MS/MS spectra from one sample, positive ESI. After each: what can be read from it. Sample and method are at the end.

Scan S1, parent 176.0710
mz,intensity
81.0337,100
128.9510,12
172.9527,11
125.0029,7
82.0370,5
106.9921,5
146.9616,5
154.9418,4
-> Tentative composition C10H10NO2+. It comes off at 34 s.
Assigned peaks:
- 81.0337: C5H5O+ (loss of C5H5NO)

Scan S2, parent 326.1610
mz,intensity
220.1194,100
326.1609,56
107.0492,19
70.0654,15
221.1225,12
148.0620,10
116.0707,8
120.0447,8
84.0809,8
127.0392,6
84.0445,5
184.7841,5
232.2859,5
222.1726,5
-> Tentative composition C17H20N5O2+. It comes off at 36 s.
Candidates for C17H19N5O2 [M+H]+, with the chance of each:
- 4-[[[9-(oxan-2-yl)purin-6-yl]amino]methyl]phenol, Oc1ccc(CNc2ncnc3c2ncn3C2CCCCO2)cc1, p=24%
- 2-[[[9-(oxan-2-yl)purin-6-yl]amino]methyl]phenol, Oc1ccccc1CNc1ncnc2c1ncn2C1CCCCO1, p=3%
- other, p=73%
Assigned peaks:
- 70.0654: C4H8N+
- 84.0445: C4H6NO+
- 84.0809: C5H10N+
- 107.0492: C7H7O+
- 116.0707: C5H10NO2+
- 120.0447: C7H6NO+
- 148.0620: C6H6N5+ (loss of C11H14O2)
- 220.1194: C10H14N5O+ (loss of C7H6O)
- 326.1609: C17H20N5O2+ (precursor)

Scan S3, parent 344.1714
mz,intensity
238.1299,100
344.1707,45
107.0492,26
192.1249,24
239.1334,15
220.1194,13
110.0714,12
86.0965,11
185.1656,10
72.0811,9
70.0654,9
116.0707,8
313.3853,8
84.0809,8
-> Fragments with one fitting formula: 116.0707 C5H10NO2+, 110.0714 C5H8N3+, 107.0492 C7H7O+, 86.0965 C5H12N+, 84.0809 C5H10N+, 72.0811 C4H10N+, 70.0654 C4H8N+. Tentative formulas, best first: C17H22N5O3+ (score 0.36, explains 79%). It comes off at 38 s.

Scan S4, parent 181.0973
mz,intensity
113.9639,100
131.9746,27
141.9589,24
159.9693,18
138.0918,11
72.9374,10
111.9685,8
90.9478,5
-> Tentative composition C9H13N2O2+. Possibly formed in the source. Much of the strong signal is not assigned to this ion. It comes off at 49 s.

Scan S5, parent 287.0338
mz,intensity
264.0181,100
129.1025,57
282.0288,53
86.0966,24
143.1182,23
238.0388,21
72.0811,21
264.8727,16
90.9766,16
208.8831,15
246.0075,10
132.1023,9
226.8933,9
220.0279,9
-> Fragments with one fitting formula: 86.0966 C5H12N+, 72.0811 C4H10N+. It comes off at 116 s.

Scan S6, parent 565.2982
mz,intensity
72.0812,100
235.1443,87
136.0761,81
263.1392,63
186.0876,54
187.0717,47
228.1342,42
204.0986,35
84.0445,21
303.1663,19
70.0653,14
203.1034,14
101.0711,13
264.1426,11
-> Fragments with one fitting formula: 136.0761 C8H10NO+, 101.0711 C4H9N2O+, 84.0445 C4H6NO+, 72.0812 C4H10N+, 70.0653 C4H8N+. Tentative formulas, best first: C26H41N6O8+ (score 0.45, explains 94%). It comes off at 118 s.

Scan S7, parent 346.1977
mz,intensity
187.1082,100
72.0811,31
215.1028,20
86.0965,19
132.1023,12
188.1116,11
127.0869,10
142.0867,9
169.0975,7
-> Tentatively Asp-Val-Leu, CC(C)CC(NC(=O)C(NC(=O)C(N)CC(=O)O)C(C)C)C(=O)O or a related isomer (C15H27N3O6, [M+H]+). Class: Polypeptides. It comes off at 128 s.
Candidates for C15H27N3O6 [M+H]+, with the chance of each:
- Asp-Val-Leu, CC(C)CC(NC(=O)C(NC(=O)C(N)CC(=O)O)C(C)C)C(=O)O, p=29%
- Asp-Val-Ile, CCC(C)C(NC(=O)C(NC(=O)C(N)CC(=O)O)C(C)C)C(=O)O, p=12%
- other, p=59%
Assigned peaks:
- 72.0811: C4H10N+
- 86.0965: C5H12N+
- 127.0869: C6H11N2O+
- 132.1023: C6H14NO2+
- 142.0867: C7H12NO2+
- 169.0975: C8H13N2O2+ (loss of C7H15NO4)
- 187.1082: C8H15N2O3+ (loss of C7H13NO3)
- 215.1028: C9H15N2O4+ (loss of C6H13NO2)

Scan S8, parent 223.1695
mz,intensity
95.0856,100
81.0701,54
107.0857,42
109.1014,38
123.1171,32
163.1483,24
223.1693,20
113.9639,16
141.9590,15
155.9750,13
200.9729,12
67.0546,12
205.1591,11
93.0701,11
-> Likely formula C14H22O2 ([M+H]+, ion C14H23O2+). It comes off at 152 s.
Assigned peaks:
- 67.0546: C5H7+ (loss of C9H16O2)
- 81.0701: C6H9+ (loss of C8H14O2)
- 93.0701: C7H9+ (loss of C7H14O2)
- 95.0856: C7H11+ (loss of C7H12O2)
- 107.0857: C8H11+ (loss of C6H12O2)
- 109.1014: C8H13+ (loss of C6H10O2)
- 123.1171: C9H15+ (loss of C5H8O2)
- 163.1483: C12H19+ (loss of C2H4O2)
- 205.1591: C14H21O+ (loss of H2O)
- 223.1693: C14H23O2+ (precursor)

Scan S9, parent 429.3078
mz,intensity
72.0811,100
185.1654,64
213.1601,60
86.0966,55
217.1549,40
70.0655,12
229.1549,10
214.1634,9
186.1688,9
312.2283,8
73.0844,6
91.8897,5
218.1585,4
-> Likely formula C21H40N4O5 ([M+H]+, ion C21H41N4O5+). This scan alone may not settle the call. It comes off at 164 s.
Assigned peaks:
- 70.0655: C4H8N+
- 72.0811: C4H10N+
- 86.0966: C5H12N+
- 185.1654: C10H21N2O+
- 213.1601: C11H21N2O2+
- 217.1549: C10H21N2O3+
- 229.1549: C11H21N2O3+
- 312.2283: C16H30N3O3+ (loss of C5H11NO2)

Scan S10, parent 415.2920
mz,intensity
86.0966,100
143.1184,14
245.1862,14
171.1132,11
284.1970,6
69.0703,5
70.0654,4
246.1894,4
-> Tentatively CC(C)CC(NC(=O)C(CC(C)C)NC(=O)C(NC(=O)C(C)N)C(C)C)C(=O)O or a related isomer (C20H38N4O5, [M+H]+). Class: Polypeptides. It comes off at 177 s.
Assigned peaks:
- 69.0703: C5H9+
- 70.0654: C4H8N+
- 86.0966: C5H12N+
- 143.1184: C7H15N2O+
- 171.1132: C8H15N2O2+
- 245.1862: C12H25N2O3+ (loss of C8H14N2O2)
- 284.1970: C14H26N3O3+ (loss of C6H13NO2)

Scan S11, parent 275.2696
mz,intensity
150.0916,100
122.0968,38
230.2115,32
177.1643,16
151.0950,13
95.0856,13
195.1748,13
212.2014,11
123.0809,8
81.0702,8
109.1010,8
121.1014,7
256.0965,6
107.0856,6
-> Neutral losses: C2H7N to 230.2115. Tentative formulas, best first: C15H35N2O2+ (score 0.24, explains 67%). It comes off at 234 s.

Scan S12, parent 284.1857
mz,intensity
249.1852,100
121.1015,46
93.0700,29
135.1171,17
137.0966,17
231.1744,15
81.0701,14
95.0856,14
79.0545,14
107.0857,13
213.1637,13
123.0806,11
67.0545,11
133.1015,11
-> Likely formula C15H22O4 ([M+NH4]+, ion C15H26NO4+). It comes off at 235 s.
Assigned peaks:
- 67.0545: C5H7+
- 79.0545: C6H7+
- 81.0701: C6H9+
- 93.0700: C7H9+ (loss of C8H17NO4)
- 95.0856: C7H11+ (loss of C8H15NO4)
- 107.0857: C8H11+ (loss of C7H15NO4)
- 121.1015: C9H13+ (loss of C6H13NO4)
- 123.0806: C8H11O+ (loss of C7H15NO3)
- 133.1015: C10H13+ (loss of C5H13NO4)
- 135.1171: C10H15+ (loss of C5H11NO4)
- 137.0966: C9H13O+ (loss of C6H13NO3)

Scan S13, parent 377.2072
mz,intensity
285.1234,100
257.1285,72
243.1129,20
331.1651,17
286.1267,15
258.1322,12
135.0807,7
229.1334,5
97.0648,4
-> Neutral losses: C2H6O to 331.1651. Fragments with one fitting formula: 135.0807 C9H11O+. Tentative formulas, best first: C20H29N2O5+ (score 0.12, explains 49%). It comes off at 249 s.

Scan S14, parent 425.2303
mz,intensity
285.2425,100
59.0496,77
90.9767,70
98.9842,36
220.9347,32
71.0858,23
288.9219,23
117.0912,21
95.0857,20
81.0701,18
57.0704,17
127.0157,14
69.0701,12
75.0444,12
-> Likely formula C21H38O6 ([M+K]+, ion C21H38KO6+). This ion alone may not settle the call. It comes off at 279 s.
Assigned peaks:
- 57.0704: C4H9+
- 59.0496: C3H7O+
- 69.0701: C5H9+
- 71.0858: C5H11+
- 75.0444: C3H7O2+
- 81.0701: C6H9+
- 95.0857: C7H11+
- 98.9842: C2H4KO2+
- 117.0912: C6H13O2+
- 127.0157: C4H8KO2+
- 285.2425: C17H33O3+ (loss of C4H5KO3)

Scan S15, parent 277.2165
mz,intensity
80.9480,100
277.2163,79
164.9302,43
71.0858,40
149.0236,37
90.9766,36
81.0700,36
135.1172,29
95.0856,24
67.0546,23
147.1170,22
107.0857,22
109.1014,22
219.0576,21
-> The ion is C18H29O2+. It comes off at 283 s.
Assigned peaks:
- 67.0546: C5H7+
- 71.0858: C5H11+
- 81.0700: C6H9+ (loss of C12H20O2)
- 95.0856: C7H11+ (loss of C11H18O2)
- 107.0857: C8H11+ (loss of C10H18O2)
- 109.1014: C8H13+ (loss of C10H16O2)
- 135.1172: C10H15+ (loss of C8H14O2)
- 147.1170: C11H15+ (loss of C7H14O2)
- 277.2163: C18H29O2+ (precursor)

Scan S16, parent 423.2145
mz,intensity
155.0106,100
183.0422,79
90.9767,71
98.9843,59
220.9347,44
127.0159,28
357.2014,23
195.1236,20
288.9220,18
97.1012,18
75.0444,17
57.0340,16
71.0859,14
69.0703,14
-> A weak lead: MG 18:3;O2, C21H36O6, [M+K]+. This ion alone may not settle the call. It comes off at 294 s.
Assigned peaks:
- 57.0340: C3H5O+
- 69.0703: C5H9+
- 71.0859: C5H11+
- 75.0444: C3H7O2+
- 97.1012: C7H13+
- 98.9843: C2H4KO2+
- 127.0159: C4H8KO2+
- 155.0106: C5H8KO3+
- 183.0422: C7H12KO3+
- 195.1236: C8H19O5+

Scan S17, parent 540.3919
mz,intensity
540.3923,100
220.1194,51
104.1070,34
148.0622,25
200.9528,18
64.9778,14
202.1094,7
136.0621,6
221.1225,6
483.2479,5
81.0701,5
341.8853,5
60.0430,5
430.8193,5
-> Fragments with one fitting formula: 148.0622 C6H6N5+, 136.0621 C5H6N5+, 104.1070 C5H14NO+, 81.0701 C6H9+. It comes off at 308 s.

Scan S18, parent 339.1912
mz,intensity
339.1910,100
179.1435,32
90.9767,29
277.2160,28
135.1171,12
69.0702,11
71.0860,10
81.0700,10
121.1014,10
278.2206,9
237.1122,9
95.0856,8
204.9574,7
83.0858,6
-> Fragments with one fitting formula: 135.1171 C10H15+, 121.1014 C9H13+, 95.0856 C7H11+, 83.0858 C6H11+, 81.0700 C6H9+, 71.0860 C5H11+, 69.0702 C5H9+. It comes off at 332 s.

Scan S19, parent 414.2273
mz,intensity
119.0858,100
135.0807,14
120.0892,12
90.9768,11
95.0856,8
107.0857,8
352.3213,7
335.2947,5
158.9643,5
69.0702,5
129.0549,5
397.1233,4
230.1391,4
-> Fragments with one fitting formula: 135.0807 C9H11O+, 119.0858 C9H11+, 107.0857 C8H11+, 95.0856 C7H11+. Tentative formulas, best first: C24H32NO5+ (score 0.23, explains 47%). It comes off at 339 s.

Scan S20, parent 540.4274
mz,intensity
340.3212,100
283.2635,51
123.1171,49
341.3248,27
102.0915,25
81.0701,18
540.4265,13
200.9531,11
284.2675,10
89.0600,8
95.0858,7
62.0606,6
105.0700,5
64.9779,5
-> Likely formula C31H57NO6 ([M+H]+, ion C31H58NO6+). Class: Fatty Acyls. It comes off at 340 s.
Candidates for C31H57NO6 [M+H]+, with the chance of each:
- CCCCCCCCCCCCCCCC(=O)OCCN1C(C)(C)CC(OC(=O)CCC(=O)O)CC1(C)C (in silico), p=23%
- other, p=77%
Assigned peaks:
- 62.0606: C2H8NO+
- 81.0701: C6H9+
- 95.0858: C7H11+
- 102.0915: C5H12NO+
- 105.0700: C8H9+
- 123.1171: C9H15+
- 283.2635: C18H35O2+
- 340.3212: C21H42NO2+
- 540.4265: C31H58NO6+ (precursor)

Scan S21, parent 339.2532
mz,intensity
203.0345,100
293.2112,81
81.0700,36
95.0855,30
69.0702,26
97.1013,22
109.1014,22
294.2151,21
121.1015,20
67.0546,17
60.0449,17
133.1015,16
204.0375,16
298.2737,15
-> Likely formula C20H34O4 ([M+H]+, ion C20H35O4+). It comes off at 374 s.
Assigned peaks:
- 67.0546: C5H7+
- 69.0702: C5H9+
- 81.0700: C6H9+
- 95.0855: C7H11+
- 97.1013: C7H13+
- 109.1014: C8H13+
- 121.1015: C9H13+
- 133.1015: C10H13+
- 293.2112: C18H29O3+ (loss of C2H6O)

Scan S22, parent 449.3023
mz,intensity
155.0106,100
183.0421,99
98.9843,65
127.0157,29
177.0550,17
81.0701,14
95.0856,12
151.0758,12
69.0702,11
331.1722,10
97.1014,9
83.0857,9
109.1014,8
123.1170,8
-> A weak lead: LPA O-20:2, C23H45O6P, [M+H]+. It comes off at 377 s.
Assigned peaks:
- 69.0702: C5H9+
- 81.0701: C6H9+
- 83.0857: C6H11+
- 95.0856: C7H11+
- 97.1014: C7H13+
- 98.9843: H4O4P+
- 109.1014: C8H13+
- 123.1170: C9H15+
- 127.0157: C2H8O4P+
- 151.0758: C9H11O2+
- 155.0106: C3H8O5P+
- 177.0550: C10H9O3+
- 183.0421: C5H12O5P+

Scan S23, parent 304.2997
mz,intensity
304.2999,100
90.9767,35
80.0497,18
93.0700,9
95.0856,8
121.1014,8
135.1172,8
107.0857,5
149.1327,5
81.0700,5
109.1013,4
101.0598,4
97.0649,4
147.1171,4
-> The ion is C21H38N+. Class: Pyridines and derivatives. It comes off at 395 s.
Assigned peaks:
- 80.0497: C5H6N+
- 81.0700: C6H9+
- 93.0700: C7H9+
- 95.0856: C7H11+
- 107.0857: C8H11+ (loss of C13H27N)
- 109.1013: C8H13+ (loss of C13H25N)
- 121.1014: C9H13+ (loss of C12H25N)
- 135.1172: C10H15+ (loss of C11H23N)
- 147.1171: C11H15+ (loss of C10H23N)
- 149.1327: C11H17+ (loss of C10H21N)
- 304.2999: C21H38N+ (precursor)

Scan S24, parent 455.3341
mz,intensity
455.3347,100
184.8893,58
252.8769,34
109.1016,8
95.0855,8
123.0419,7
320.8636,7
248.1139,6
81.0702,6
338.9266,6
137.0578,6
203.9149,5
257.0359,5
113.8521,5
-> Fragments with one fitting formula: 109.1016 C8H13+, 95.0855 C7H11+, 81.0702 C6H9+. It comes off at 411 s.

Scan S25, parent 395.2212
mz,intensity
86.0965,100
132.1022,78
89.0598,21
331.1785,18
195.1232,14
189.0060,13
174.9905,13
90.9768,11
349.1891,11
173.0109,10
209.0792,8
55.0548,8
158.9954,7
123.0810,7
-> Fragments with one fitting formula: 132.1022 C6H14NO2+, 123.0810 C8H11O+, 89.0598 C4H9O2+, 86.0965 C5H12N+, 55.0548 C4H7+. It comes off at 419 s.

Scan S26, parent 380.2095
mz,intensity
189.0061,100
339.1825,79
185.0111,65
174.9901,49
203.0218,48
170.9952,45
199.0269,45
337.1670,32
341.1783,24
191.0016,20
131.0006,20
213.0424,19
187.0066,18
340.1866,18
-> No annotation. It comes off at 423 s.

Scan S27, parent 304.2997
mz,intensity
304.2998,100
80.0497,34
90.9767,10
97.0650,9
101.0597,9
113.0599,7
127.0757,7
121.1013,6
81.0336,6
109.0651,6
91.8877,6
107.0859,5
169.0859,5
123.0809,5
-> The ion is C21H38N+. It comes off at 424 s.

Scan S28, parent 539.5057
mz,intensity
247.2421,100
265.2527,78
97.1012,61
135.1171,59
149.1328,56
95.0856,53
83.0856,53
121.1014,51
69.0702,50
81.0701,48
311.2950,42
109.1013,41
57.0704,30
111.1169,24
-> Fragments with one fitting formula: 149.1328 C11H17+, 135.1171 C10H15+, 121.1014 C9H13+, 111.1169 C8H15+, 109.1013 C8H13+, 97.1012 C7H13+, 95.0856 C7H11+, 83.0856 C6H11+, 81.0701 C6H9+, 69.0702 C5H9+, 57.0704 C4H9+. It comes off at 483 s.

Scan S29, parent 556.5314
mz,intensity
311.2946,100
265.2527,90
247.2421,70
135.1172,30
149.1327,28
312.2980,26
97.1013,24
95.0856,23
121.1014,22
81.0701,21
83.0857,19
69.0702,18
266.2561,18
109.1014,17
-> Tentative formulas, best first: C34H70NO4+ (score 0.54, explains 87%). Assuming C34H70NO4+: main product ions: 311.2946 C20H39O2+, 265.2527 C18H33O+, 247.2421 C18H31+, 149.1327 C11H17+, 135.1172 C10H15+, 121.1014 C9H13+, 109.1014 C8H13+, 97.1013 C7H13+, 95.0856 C7H11+, 83.0857 C6H11+, 81.0701 C6H9+, 69.0702 C5H9+. It comes off at 484 s.
